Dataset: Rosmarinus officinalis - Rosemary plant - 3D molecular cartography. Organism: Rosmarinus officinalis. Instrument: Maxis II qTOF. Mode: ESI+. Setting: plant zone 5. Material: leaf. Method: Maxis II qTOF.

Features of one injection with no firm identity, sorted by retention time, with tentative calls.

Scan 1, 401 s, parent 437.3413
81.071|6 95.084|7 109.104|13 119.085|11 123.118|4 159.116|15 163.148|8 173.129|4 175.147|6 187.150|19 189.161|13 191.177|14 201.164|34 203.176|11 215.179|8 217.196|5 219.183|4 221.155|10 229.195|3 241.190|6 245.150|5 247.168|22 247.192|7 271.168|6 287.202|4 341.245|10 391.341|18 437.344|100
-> Small ions: 163.148 C12H19+, 159.116 C12H15+, 119.085 C9H11+.

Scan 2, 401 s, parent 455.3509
71.085|8(C5H11+) 107.051|8 119.081|10 121.100|7(C9H13+) 129.072|10 132.899|5 135.113|9 145.100|9(C11H13+) 149.137|13 161.131|6 173.134|15 189.168|21 191.179|53(C14H23+) 201.164|92(C15H21+) 205.185|7 206.820|8 213.166|6 221.149|10 229.161|8 229.192|13 231.206|9 247.168|100(C16H23O2+) 247.198|9 255.166|9 339.232|6(C23H31O2+) 391.331|6 395.337|6 437.337|24
-> Likely formula C30H46O3 ([M+H]+, ion C30H47O3+). (p = 0.77).
Chance of each structure: 0.14 3-Hydroxy-11-ursen-28,13-olide, CC1CCC23CCC4(C)C5(C)CCC6C(C)(C)C(O)CCC6(C)C5C=CC4(OC2=O)C3C1C as [M+H]+ | 0.09 Triptotriterpenic acid A, CC1(C(=O)O)CC(O)C2(C)CCC3(C)C(=CCC4C5(C)CCC(O)C(C)(C)C5CCC43C)C2C1 as [M+H-H2O]+ | 0.08 3-Hydroxycoriaceolide, CC1(C)CC2C3=CCC4C5(C)CCC(O)C(C)(C)C5CCC4(C)C3(C)CCC23CC1OC3=O as [M+H]+ | 0.04 CC1(C)CCC23CCC4(C)C(=CCC5C6(C)CCC(O)C(C)(C)C6CCC54C)C2C1OC3=O as [M+H]+ | 0.65 other

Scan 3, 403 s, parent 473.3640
95.088|22 139.145|7 149.130|8 163.144|12 177.170|9 189.164|54(C14H21+) 191.180|23 192.188|5 193.166|17 202.172|8(C15H22+•) 203.180|46(C15H23+) 206.078|7 209.157|6 215.183|11 221.186|12 223.168|23(C14H23O2+) 229.197|10 231.212|11 231.240|14 243.214|10 245.224|10 303.217|8 321.250|7 383.296|6(C26H39O2+ loss of C4H10O2) 409.347|28(C29H45O+ loss of CH2O2 + H2O) 427.354|74(C29H47O2+ loss of CH2O2) 455.363|21 473.363|100(precursor)
-> Likely formula C30H48O4 ([M+H]+, ion C30H49O4+). Class: Prenol lipids. (p = 0.78)

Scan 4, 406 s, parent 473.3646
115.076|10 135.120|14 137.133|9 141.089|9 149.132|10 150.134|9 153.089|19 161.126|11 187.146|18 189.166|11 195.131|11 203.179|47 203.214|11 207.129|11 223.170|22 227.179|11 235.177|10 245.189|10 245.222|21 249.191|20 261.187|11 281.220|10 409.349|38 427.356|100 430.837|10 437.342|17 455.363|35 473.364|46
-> The ion is C30H49O4+. A better scan would help confirm this.

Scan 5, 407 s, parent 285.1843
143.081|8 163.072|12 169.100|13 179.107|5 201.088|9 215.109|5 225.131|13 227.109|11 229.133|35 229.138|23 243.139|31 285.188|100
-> Small ions: 169.100 C13H13+.

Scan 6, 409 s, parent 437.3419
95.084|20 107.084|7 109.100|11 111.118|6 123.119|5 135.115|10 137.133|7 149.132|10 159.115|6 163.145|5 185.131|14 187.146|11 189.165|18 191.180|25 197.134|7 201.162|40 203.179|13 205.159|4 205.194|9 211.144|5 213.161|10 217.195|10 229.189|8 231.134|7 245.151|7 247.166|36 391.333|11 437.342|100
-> The ion is C30H45O2+.

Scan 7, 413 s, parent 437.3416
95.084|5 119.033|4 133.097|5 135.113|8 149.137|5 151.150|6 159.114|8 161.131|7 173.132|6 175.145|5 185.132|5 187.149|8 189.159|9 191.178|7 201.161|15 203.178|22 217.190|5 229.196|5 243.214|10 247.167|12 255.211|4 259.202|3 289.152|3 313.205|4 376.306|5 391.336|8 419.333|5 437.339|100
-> The ion is C30H45O2+.

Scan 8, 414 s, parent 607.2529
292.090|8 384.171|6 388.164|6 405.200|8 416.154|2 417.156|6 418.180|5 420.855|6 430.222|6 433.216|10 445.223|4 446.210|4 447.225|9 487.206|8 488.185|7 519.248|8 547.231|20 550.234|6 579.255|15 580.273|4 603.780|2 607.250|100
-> Precursor loses CO to 579.255, C2H4O2 to 547.231.
